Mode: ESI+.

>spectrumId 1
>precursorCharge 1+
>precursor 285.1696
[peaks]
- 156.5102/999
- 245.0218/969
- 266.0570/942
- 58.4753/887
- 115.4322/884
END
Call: Ion formula probably C15H25O5+. This ion alone may not settle the call. Some main peaks are unassigned, so the spectrum may be mixed. RT = 191 s CE 30.

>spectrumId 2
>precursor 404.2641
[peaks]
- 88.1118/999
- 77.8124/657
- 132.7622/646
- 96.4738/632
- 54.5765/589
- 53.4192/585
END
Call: Ion formula probably C20H38NO7+. This scan alone may not settle the call. Some main peaks are unassigned, so the spectrum may be mixed. RT = 190 s CE 30.

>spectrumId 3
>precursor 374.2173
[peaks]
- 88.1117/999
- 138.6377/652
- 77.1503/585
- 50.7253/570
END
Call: Ion formula probably C18H32NO7+. This scan alone may not settle the call. Some main peaks are unassigned, so the spectrum may be mixed. The spectrum may be mixed. RT = 179 s CE 30.

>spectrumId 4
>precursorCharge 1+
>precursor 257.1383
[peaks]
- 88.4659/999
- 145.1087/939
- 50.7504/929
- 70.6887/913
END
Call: Ion formula probably C13H21O5+. This ion alone may not settle the call. Some main peaks are unassigned, so the spectrum may be mixed. The spectrum may be mixed. RT = 179 s CE 30.

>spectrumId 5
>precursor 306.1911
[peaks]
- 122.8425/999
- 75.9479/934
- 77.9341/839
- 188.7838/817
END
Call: Ion formula probably C14H28NO6+. This scan alone may not settle the call. Some main peaks are unassigned, so the spectrum may be mixed. RT = 180 s CE 30.

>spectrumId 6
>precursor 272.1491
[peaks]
- 62.0600/999
- 167.1076/268
- 111.0441/169 <C6H7O2+ (loss of C7H15NO3)>
- 125.8641/104
- 71.0858/101 <C5H11+>
- 155.2016/91
- 237.1116/87 <C13H17O4+ (loss of H2O + NH3)>
END
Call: Ion formula probably C13H22NO5+. This scan alone may not settle the call. The spectrum may be mixed. RT = 179 s CE 30.

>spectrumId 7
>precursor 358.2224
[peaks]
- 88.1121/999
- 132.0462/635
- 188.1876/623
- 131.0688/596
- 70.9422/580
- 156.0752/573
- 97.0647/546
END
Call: Ion formula probably C18H32NO6+. This ion alone may not settle the call. Some main peaks are unassigned, so the spectrum may be mixed. The spectrum may be mixed. RT = 179 s CE 30.

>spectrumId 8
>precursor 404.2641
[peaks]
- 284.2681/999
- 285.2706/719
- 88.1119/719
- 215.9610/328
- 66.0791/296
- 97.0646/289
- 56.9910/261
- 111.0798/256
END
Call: Ion formula probably C20H38NO7+. This scan alone may not settle the call. Some main peaks are unassigned, so the spectrum may be mixed. RT = 178 s CE 30.

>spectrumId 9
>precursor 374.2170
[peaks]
- 88.1120/999 <C5H14N+>
- 52.0320/507
- 203.0176/410 <C7H7O7+ (loss of C11H25N)>
- 356.2837/400
END
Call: Ion formula probably C18H32NO7+. This scan alone may not settle the call. The spectrum may be mixed. RT = 192 s CE 30.

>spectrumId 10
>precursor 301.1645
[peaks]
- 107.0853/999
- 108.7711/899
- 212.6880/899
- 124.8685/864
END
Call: Ion formula C15H25O6+; adduct and structure open. This ion alone may not settle the call. Some main peaks are unassigned, so the spectrum may be mixed. RT = 179 s CE 30.

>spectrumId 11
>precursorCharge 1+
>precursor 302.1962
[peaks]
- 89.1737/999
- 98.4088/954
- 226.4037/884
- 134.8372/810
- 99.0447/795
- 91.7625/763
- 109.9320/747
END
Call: Ion formula C15H28NO5+; adduct and structure open. This scan alone may not settle the call. Some main peaks are unassigned, so the spectrum may be mixed. RT = 180 s CE 30.

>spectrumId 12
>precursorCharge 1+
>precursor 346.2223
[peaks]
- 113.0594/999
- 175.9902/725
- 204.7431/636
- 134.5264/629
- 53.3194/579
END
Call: Ion formula probably C17H32NO6+. This scan alone may not settle the call. Some main peaks are unassigned, so the spectrum may be mixed. RT = 187 s CE 30.

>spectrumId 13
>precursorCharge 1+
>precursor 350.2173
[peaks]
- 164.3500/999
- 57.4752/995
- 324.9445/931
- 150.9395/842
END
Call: Ion formula probably C16H32NO7+. This scan alone may not settle the call. Some main peaks are unassigned, so the spectrum may be mixed. RT = 178 s CE 30.

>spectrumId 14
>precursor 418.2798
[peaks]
- 88.1121/999 <C5H14N+>
- 123.0801/771 <C8H11O+>
- 59.0601/569
- 55.0545/471 <C4H7+>
END
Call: Ion formula probably C21H40NO7+. The spectrum may be mixed. RT = 180 s CE 30.
Ranked candidates for C21H36O7 [M+NH4]+: CC(=O)OCC1OC(OCCCCC(=O)C(C)(C)C)C(C)C(C)C1OC(C)=O: 0.15 | other: 0.85

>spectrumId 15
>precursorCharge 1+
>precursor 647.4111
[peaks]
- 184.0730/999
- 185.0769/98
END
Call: Ion formula probably C33H61NO9P+. RT = 187 s CE 30.

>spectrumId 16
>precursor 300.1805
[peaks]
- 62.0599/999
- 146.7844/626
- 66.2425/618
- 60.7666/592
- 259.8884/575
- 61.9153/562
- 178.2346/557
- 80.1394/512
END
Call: Ion formula probably C15H26NO5+. Some main peaks are unassigned, so the spectrum may be mixed. The spectrum may be mixed. RT = 189 s CE 30.

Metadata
Sample origin: Caenorhabditis elegans
Instrument: Thermo Orbitrap ID-X Tribrid
Study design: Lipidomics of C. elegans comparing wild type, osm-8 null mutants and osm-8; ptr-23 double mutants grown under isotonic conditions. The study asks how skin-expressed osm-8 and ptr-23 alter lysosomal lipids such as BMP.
Run details: material: whole worms (day 1 adults); method: positive mode lipidomics, C18; medium: NGM plates with OP50, 51 mM NaCl; genotype: wild type; time: day 1 adult
Dataset: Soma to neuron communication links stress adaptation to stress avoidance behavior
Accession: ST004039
